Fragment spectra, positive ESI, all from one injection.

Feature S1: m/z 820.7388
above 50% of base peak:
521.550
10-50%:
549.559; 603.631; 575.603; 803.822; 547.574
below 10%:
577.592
Ion formula probably C51H98NO6+. Elutes at 1631 s.

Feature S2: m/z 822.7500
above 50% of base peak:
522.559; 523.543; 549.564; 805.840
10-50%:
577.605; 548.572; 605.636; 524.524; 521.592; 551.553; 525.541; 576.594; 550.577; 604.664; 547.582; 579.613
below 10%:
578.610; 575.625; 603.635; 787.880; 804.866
Ion formula probably C51H100NO6+. A better scan would help confirm this. Elutes at 1633 s.

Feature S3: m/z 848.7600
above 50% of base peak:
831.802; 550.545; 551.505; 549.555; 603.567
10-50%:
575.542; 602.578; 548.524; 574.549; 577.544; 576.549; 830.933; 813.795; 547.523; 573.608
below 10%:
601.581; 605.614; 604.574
Ion formula probably C53H100NO6+. What was isolated is the M+2 isotope of that ion. Elutes at 1634 s.

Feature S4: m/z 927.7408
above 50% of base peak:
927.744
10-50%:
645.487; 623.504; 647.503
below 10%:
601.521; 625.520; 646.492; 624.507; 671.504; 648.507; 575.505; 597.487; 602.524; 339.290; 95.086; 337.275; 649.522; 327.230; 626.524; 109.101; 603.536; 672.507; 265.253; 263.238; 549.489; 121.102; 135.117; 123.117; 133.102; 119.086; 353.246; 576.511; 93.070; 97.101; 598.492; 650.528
Ion formula probably C59H100NaO6+. Elutes at 1635 s.
Fragment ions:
- 927.744 = C59H100NaO6+ (precursor)
- 671.504 = C43H68NaO4+
- 649.522 = C43H69O4+
- 601.521 = C39H69O4+
- 575.505 = C37H67O4+
- 549.489 = C35H65O4+
- 339.290 = C21H39O3+
- 337.275 = C21H37O3+
- 327.230 = C20H32NaO2+
- 265.253 = C18H33O+
- 263.238 = C18H31O+
- 135.117 = C10H15+
- 133.102 = C10H13+
- 123.117 = C9H15+
- 121.102 = C9H13+
- 119.086 = C9H11+
- 109.101 = C8H13+
- 97.101 = C7H13+
- 95.086 = C7H11+
- 93.070 = C7H9+

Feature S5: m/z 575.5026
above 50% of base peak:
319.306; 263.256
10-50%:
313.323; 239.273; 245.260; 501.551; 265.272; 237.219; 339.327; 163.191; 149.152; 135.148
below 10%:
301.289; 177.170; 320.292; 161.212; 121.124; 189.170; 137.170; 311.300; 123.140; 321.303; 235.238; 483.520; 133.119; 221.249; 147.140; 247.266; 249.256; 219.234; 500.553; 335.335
Ion formula probably C37H67O4+. Elutes at 1639 s.

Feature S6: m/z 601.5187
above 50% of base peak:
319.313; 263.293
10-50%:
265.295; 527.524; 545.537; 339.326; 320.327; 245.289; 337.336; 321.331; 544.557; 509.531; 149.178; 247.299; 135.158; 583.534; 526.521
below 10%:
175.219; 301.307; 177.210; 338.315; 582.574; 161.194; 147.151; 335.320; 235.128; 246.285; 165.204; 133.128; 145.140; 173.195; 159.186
Ion formula probably C39H69O4+. A better scan would help confirm this. Elutes at 1639 s.

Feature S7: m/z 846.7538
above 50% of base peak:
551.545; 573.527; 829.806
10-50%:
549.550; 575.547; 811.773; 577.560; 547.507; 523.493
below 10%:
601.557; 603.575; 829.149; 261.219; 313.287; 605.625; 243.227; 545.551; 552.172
Ion formula probably C53H100NO6+. (p = 0.66). Elutes at 1651 s.
Fragment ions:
- 603.575 = C40H75O3+
- 601.557 = C40H73O3+
- 573.527 = C38H69O3+
- 551.545 = C39H69N+•
- 547.507 = C36H67O3+

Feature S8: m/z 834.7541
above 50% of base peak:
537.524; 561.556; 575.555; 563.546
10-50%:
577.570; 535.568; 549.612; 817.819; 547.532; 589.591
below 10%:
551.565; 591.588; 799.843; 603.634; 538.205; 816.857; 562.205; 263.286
Composition C52H100NO6+; not identified further. A better scan would help confirm this. Elutes at 1655 s.

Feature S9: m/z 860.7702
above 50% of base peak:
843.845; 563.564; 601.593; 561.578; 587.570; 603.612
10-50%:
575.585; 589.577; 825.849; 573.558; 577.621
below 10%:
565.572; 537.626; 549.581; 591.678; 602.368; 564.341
Ion formula probably C54H102NO6+. Elutes at 1657 s.

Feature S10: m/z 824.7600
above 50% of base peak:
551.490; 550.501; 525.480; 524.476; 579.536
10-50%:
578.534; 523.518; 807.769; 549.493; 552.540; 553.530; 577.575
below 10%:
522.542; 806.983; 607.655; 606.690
Ion formula probably C51H100NO6+. What was isolated is the M+2 isotope of that ion. Elutes at 1664 s.

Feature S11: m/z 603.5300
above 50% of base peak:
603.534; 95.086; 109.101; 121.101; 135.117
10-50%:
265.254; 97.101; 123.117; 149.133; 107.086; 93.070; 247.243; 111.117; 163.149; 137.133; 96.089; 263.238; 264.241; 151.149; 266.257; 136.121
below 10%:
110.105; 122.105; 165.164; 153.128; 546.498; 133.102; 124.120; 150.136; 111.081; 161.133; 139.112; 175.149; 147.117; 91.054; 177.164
Ranked ion formulas (unconfirmed): C34H71N2O6+ 0.66. If C34H71N2O6+: fragment formulas: 265.254 C18H33O+, 263.238 C18H31O+, 247.243 C18H31+, 177.164 C13H21+, 175.149 C13H19+, 165.164 C12H21+, 163.149 C12H19+, 161.133 C12H17+, 153.128 C10H17O+, 151.149 C11H19+, 149.133 C11H17+, 147.117 C11H15+, 139.112 C9H15O+, 137.133 C10H17+, 135.117 C10H15+, 133.102 C10H13+, 123.117 C9H15+, 121.101 C9H13+, 111.117 C8H15+, 111.081 C7H11O+, 109.101 C8H13+, 107.086 C8H11+, 97.101 C7H13+, 95.086 C7H11+, 93.070 C7H9+, 91.054 C7H7+. Elutes at 1667 s.

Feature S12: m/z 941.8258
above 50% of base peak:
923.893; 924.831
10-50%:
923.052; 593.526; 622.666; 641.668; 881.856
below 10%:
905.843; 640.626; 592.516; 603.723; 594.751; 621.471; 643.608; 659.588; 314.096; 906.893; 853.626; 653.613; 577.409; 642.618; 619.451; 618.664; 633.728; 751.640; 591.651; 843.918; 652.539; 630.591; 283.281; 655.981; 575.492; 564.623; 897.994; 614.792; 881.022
Ion formula probably C59H109N2O6+. This ion alone may not settle the call. Elutes at 1668 s.

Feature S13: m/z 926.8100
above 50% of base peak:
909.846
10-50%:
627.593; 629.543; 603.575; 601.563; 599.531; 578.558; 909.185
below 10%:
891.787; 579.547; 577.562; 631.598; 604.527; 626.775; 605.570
Composition C59H106NO6+; not identified further. What was isolated is the M+2 isotope of that ion. Elutes at 1670 s.

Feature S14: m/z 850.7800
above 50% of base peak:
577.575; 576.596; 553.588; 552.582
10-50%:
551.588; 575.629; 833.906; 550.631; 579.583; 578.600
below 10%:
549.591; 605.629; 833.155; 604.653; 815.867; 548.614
Ion formula probably C53H102NO6+. What was isolated is the M+2 isotope of that ion. Elutes at 1671 s.

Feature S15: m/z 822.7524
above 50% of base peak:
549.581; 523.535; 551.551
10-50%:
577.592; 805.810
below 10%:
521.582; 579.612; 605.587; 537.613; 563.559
Ion formula probably C51H100NO6+. A better scan would help confirm this. Elutes at 1672 s.

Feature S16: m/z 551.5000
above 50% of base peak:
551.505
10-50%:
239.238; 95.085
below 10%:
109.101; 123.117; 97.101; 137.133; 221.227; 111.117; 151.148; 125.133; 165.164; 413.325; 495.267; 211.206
Composition C35H67O4+; not identified further. (p = 1.00). Elutes at 1672 s.
Fragment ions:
- 551.505 = C35H67O4+ (precursor)
- 239.238 = C16H31O+
- 221.227 = C16H29+
- 211.206 = C14H27O+
- 165.164 = C12H21+
- 151.148 = C11H19+
- 137.133 = C10H17+
- 125.133 = C9H17+
- 123.117 = C9H15+
- 111.117 = C8H15+
- 109.101 = C8H13+
- 97.101 = C7H13+
- 95.085 = C7H11+

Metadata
Instrument: LTQ Velos ETD
This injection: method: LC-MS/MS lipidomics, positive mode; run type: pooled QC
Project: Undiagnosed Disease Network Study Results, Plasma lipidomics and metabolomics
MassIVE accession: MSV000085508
